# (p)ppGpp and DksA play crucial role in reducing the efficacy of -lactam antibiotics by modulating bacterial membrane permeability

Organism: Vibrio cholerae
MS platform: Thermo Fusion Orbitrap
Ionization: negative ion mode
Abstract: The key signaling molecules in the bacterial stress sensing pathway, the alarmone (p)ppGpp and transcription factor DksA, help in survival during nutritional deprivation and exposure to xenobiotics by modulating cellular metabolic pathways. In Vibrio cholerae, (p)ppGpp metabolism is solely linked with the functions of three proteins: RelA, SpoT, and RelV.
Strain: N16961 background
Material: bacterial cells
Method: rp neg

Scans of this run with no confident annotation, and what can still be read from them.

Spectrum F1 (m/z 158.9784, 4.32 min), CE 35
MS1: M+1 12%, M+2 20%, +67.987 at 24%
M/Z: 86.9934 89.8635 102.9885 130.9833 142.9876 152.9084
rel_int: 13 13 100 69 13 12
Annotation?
Likely magnesium adduct ion: MgC3H3O6-.

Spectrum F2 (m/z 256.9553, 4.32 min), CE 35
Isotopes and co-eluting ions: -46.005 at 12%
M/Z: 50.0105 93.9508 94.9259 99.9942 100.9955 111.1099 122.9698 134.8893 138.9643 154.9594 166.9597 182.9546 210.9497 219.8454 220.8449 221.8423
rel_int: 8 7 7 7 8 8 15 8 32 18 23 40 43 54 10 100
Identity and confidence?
Likely inorganic or metal-containing ion.

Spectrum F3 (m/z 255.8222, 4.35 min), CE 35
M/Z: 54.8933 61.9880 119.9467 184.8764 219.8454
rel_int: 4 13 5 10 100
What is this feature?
Likely inorganic or metal-containing ion.

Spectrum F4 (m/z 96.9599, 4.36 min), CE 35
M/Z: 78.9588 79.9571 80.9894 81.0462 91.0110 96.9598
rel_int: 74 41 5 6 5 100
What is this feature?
Likely inorganic or metal-containing ion.

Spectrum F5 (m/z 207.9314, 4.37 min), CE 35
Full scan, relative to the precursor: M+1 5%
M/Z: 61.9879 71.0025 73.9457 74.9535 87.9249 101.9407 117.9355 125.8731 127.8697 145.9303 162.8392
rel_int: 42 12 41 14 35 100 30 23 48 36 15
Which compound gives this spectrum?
Likely inorganic or metal-containing ion.

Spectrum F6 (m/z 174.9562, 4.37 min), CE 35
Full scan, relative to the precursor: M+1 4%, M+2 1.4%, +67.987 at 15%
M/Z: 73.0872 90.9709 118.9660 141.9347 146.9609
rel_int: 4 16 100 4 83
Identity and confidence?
Likely calcium adduct ion: CaC3H3O6-.

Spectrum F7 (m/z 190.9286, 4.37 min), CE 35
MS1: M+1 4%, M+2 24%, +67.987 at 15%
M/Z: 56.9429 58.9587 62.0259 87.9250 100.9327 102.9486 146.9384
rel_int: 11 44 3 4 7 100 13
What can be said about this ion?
Likely inorganic or metal-containing ion.

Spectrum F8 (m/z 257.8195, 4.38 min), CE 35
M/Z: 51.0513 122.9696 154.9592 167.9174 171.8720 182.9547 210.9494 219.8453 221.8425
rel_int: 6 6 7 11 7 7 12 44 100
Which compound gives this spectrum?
Likely inorganic or metal-containing ion.

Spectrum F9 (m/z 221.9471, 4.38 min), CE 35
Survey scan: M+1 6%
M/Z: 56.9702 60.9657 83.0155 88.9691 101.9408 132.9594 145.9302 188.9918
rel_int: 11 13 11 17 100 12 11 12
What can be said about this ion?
Likely inorganic or metal-containing ion.

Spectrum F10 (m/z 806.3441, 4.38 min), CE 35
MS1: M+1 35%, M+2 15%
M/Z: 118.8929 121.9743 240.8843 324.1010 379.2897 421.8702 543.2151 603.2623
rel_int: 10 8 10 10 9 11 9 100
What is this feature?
C32H52N7O17-; most likely C32H53N7O17 as [M-H]-. No structure assigned. This scan alone may not settle the call.
Peak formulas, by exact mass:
- m/z 543.2151 C19H35N4O14-
- m/z 603.2623 C24H39N6O12-
Ranked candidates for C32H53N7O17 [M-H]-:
- CC(=O)NC1C(O)OC(CO)C(O)C1OC(C)C(=O)NC(C)C(=O)NC(CCC(=O)NC(CCCC(N)C(=O)O)C(=O)NC(C)C(=O)NC(C)C(=O)O)C(=O)O (0.43)
- other (0.57)

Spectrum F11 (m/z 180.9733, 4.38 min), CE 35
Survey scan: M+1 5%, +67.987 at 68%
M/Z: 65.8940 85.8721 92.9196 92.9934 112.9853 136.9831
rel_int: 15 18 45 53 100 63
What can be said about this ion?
Likely inorganic or metal-containing ion.

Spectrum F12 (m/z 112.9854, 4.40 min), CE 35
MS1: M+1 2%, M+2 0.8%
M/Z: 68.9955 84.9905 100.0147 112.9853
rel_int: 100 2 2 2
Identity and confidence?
[M-H]- of C2HF3O2, probably Trifluoroacetic acid, O=C(O)C(F)(F)F. This scan alone may not settle the call.
Peak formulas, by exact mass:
- m/z 68.9955 CF3- (CO2 lost)
- m/z 112.9853 precursor
Ranked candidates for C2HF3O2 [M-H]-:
- Trifluoroacetic acid, O=C(O)C(F)(F)F (0.76)
- other (0.24)

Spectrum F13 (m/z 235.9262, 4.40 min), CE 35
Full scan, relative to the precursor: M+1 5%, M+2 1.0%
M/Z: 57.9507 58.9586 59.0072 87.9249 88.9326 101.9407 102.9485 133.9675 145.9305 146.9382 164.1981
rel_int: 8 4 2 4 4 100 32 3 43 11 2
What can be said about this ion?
Likely inorganic or metal-containing ion.

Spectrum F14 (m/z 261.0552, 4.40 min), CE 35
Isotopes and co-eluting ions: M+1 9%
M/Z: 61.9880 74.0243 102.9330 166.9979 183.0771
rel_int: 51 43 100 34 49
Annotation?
Composition C9H13N2O5S-; not identified further. Likely class: Carboxylic acids and derivatives. This scan alone may not settle the call.
Peak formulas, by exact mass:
- m/z 74.0243 C2H4NO2-
- m/z 183.0771 C8H11N2O3- (CH2O2S lost)

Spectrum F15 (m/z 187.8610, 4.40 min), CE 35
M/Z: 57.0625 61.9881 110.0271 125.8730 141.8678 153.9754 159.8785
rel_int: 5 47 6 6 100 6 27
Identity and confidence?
Likely inorganic or metal-containing ion. This scan alone may not settle the call.

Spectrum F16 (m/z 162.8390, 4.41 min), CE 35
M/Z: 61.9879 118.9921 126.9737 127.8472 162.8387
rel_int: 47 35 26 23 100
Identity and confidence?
Likely inorganic or metal-containing ion.

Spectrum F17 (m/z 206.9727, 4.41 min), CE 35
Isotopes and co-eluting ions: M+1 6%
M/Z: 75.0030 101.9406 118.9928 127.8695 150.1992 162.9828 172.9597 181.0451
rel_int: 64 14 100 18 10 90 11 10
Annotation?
Likely inorganic or metal-containing ion. This scan alone may not settle the call.

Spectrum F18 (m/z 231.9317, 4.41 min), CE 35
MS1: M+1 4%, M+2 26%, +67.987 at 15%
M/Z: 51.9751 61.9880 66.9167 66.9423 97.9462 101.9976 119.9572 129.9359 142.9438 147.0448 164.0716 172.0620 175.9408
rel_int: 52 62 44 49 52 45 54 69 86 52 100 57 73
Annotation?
Likely inorganic or metal-containing ion. This scan alone may not settle the call.

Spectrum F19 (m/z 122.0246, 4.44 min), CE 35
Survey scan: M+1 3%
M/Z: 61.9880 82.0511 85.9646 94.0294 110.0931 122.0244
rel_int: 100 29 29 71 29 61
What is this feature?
Tentative composition C6H4NO2-. This scan alone may not settle the call. Much of the strong signal is not assigned to this ion.
